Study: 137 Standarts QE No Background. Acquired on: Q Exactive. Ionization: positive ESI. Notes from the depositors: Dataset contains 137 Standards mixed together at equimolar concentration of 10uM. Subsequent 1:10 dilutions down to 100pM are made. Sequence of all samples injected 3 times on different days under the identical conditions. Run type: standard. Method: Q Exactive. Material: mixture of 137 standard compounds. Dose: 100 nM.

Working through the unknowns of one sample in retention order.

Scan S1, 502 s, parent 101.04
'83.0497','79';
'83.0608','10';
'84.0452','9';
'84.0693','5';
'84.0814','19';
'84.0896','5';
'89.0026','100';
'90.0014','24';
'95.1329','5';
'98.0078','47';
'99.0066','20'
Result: Formula: undetermined. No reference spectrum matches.

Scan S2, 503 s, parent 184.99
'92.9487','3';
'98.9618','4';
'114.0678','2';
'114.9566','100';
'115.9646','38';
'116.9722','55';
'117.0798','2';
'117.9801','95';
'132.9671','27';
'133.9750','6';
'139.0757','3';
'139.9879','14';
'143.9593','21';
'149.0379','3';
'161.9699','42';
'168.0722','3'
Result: Likely inorganic or metal-containing ion. Confidence 0.80.

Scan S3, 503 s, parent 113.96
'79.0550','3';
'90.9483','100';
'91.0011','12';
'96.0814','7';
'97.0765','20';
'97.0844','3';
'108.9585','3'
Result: Formula: undetermined. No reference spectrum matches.

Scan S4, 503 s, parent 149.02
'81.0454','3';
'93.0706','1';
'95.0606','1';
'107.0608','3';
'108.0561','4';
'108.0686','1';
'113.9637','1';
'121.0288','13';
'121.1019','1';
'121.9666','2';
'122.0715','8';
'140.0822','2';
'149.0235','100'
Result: Formula: undetermined. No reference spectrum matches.

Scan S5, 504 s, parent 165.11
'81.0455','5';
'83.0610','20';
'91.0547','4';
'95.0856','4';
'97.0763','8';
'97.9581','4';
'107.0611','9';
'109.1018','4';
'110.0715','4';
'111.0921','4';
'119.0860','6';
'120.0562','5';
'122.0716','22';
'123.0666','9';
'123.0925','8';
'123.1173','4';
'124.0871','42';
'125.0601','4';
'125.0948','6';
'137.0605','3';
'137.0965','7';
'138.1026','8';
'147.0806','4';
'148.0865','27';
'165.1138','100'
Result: Fragments with one fitting formula: 111.0921 C6H11N2+, 97.0763 C5H9N2+, 83.0610 C4H7N2+. Formula: undetermined. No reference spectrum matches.

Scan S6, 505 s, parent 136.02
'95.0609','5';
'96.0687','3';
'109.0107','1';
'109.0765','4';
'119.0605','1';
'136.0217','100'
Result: Formula: undetermined. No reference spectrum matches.

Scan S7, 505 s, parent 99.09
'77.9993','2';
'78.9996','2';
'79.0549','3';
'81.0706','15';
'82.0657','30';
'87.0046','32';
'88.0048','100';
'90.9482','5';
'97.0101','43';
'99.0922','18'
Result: Formula: undetermined. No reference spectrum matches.

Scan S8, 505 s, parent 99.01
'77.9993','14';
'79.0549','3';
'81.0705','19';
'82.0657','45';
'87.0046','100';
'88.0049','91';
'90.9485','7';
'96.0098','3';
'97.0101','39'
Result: Formula: undetermined. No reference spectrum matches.

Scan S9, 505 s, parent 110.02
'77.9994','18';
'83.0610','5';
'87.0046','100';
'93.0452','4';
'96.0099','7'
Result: Likely magnesium adduct ion: MgC2H4N3O+. This scan alone may not settle the call. Confidence 0.90.

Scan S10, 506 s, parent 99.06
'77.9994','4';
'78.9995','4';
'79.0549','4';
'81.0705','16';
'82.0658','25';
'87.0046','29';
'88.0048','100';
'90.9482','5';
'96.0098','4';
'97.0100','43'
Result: Formula: undetermined. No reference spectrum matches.

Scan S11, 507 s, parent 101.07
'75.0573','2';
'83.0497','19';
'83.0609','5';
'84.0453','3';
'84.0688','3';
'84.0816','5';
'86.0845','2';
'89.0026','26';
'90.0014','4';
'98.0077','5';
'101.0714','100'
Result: Fragments with one fitting formula: 84.0453 C4H6NO+, 83.0609 C4H7N2+. Formula: undetermined. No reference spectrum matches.

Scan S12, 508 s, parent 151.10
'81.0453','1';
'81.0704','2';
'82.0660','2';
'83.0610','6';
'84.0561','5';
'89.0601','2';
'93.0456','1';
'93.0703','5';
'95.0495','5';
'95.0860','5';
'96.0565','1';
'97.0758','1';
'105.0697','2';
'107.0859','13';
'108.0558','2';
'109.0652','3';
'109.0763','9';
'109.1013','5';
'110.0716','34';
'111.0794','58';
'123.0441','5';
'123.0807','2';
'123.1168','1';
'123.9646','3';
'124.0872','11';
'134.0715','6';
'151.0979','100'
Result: Fragments with one fitting formula: 109.1013 C8H13+, 109.0763 C6H9N2+, 107.0859 C8H11+, 95.0860 C7H11+, 93.0703 C7H9+, 83.0610 C4H7N2+. Formula: undetermined. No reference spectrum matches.

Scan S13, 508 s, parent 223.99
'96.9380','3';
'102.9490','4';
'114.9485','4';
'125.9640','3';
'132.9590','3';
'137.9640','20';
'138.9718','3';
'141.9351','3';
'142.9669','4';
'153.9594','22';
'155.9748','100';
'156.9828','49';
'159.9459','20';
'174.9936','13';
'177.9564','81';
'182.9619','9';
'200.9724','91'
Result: Likely inorganic or metal-containing ion. Confidence 0.80.

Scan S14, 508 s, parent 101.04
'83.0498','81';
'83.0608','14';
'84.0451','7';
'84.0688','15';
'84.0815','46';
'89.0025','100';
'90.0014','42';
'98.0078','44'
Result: Formula: undetermined. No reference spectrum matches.

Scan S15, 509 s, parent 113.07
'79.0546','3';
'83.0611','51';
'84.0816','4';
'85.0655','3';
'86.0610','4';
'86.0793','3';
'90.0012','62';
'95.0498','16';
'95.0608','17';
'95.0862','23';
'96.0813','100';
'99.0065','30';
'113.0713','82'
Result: Fragments with one fitting formula: 95.0608 C5H7N2+, 83.0611 C4H7N2+. Formula: undetermined. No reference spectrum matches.
